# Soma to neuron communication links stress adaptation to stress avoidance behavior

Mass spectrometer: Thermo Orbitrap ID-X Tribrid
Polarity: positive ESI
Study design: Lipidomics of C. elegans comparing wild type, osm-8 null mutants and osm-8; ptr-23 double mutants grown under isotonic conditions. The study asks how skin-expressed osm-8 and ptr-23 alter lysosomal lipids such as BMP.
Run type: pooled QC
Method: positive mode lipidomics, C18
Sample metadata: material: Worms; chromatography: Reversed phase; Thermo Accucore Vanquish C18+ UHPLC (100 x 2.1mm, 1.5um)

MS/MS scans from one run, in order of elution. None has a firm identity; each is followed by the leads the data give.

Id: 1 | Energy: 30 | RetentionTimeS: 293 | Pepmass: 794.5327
x=184.0731 y=1000 [C5H15NO4P+]; x=86.0964 y=44 [C5H12N+]
$$$$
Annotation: Probably PC 36:6;O, C44H76NO9P, as [M+H]+.

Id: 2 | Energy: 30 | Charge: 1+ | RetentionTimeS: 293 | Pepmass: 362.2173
x=99.0442 y=1000 [C5H7O2+]; x=97.0643 y=881 [C6H9O+]; x=59.0606 y=582; x=123.0805 y=532 [C8H11O+]; x=113.0599 y=493 [C6H9O2+];
x=109.1016 y=386 [C8H13+]; x=265.8484 y=375; x=59.9739 y=350
$$$$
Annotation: C17H32NO7+; most likely C17H28O7 as [M+NH4]+. No structure assigned. This scan alone may not settle the call.

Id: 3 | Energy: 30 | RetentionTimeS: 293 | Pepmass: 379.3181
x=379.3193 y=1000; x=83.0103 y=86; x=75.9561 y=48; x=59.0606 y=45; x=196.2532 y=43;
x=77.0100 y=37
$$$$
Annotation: The ion is C22H44NaO3+. Another ion of the same compound would help confirm this.

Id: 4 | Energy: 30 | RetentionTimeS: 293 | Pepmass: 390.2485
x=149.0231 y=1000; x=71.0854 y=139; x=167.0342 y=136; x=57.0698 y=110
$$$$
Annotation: Fragments with one fitting formula: 71.0854 C5H11+, 57.0698 C4H9+.

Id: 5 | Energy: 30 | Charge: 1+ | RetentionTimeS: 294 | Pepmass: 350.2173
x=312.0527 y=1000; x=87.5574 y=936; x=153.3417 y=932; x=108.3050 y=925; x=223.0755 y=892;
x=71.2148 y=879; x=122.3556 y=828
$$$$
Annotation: Ion formula probably C16H32NO7+. This scan alone may not settle the call. Much of the strong signal is not assigned to this ion.

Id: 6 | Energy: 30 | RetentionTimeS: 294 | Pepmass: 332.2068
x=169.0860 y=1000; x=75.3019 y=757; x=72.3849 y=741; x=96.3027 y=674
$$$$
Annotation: Ion formula probably C16H30NO6+. Another ion of the same compound would help confirm this. Much of the strong signal is not assigned to this ion.

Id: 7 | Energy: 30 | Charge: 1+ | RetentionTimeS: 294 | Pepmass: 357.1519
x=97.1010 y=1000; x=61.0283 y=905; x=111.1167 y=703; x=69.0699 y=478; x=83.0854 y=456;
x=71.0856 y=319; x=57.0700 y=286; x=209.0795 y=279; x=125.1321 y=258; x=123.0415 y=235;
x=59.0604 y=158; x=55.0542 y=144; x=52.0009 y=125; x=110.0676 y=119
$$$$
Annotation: Tentative formulas, best first: C15H26NaO8+, score 0.66; C13H21N6O6+, score 0.22. If right, neutral C15H26O8, [M+Na]+. If C15H26NaO8+: assigned ions: 125.1321 C9H17+, 123.0415 C5H8NaO2+, 111.1167 C8H15+, 97.1010 C7H13+, 83.0854 C6H11+, 71.0856 C5H11+, 69.0699 C5H9+, 61.0283 C2H5O2+, 57.0700 C4H9+, 55.0542 C4H7+. The spectrum may be mixed.

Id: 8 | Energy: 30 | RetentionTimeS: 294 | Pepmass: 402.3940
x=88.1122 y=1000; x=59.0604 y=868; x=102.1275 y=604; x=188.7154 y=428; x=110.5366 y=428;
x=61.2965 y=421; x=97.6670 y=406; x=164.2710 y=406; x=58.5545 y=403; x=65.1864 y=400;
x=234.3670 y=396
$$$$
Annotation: The ion is C24H52NO3+. This scan alone may not settle the call. Much of the strong signal is not assigned to this ion. The spectrum may be mixed.

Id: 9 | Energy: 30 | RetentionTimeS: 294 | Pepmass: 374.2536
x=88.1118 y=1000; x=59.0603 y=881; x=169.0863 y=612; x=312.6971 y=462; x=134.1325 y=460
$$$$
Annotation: Ion formula probably C19H36NO6+. This scan alone may not settle the call. Much of the strong signal is not assigned to this ion. The spectrum may be mixed.

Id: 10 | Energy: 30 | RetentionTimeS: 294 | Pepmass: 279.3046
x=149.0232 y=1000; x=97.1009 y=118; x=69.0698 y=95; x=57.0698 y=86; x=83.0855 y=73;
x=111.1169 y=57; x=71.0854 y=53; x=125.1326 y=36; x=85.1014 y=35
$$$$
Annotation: The ion is C20H39+. This scan alone may not settle the call. Much of the strong signal is not assigned to this ion. The spectrum may be mixed.

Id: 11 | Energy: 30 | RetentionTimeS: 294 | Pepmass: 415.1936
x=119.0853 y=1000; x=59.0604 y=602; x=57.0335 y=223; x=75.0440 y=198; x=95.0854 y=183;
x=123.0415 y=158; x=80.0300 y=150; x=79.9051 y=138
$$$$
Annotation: Tentative formulas, best first: C16H27N6O7+, score 0.41. Fragments with one fitting formula: 119.0853 C9H11+, 95.0854 C7H11+, 75.0440 C3H7O2+, 59.0604 C2H7N2+, 57.0335 C3H5O+. The spectrum may be mixed.

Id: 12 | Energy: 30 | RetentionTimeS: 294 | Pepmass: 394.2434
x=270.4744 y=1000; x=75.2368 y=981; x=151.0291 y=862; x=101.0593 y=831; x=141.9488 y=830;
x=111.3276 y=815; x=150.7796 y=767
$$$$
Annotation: Ion formula probably C18H36NO8+. Another ion of the same compound would help confirm this. Much of the strong signal is not assigned to this ion.

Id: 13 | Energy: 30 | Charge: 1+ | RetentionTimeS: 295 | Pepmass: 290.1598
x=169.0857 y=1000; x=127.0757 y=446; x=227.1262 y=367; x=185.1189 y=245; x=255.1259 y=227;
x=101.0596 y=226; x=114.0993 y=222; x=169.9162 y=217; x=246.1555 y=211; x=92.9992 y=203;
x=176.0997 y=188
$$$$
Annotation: The ion is C13H24NO6+. This scan alone may not settle the call.

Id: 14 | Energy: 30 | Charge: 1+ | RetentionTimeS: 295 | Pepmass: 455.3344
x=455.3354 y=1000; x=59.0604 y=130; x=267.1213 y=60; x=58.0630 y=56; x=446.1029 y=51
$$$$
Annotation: Ion formula probably C24H48NaO6+. Another ion of the same compound would help confirm this.

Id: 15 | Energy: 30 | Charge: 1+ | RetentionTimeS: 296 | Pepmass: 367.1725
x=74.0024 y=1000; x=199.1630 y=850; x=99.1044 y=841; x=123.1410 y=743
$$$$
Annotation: The ion is C17H28NaO7+. Another ion of the same compound would help confirm this. Much of the strong signal is not assigned to this ion. The spectrum may be mixed.
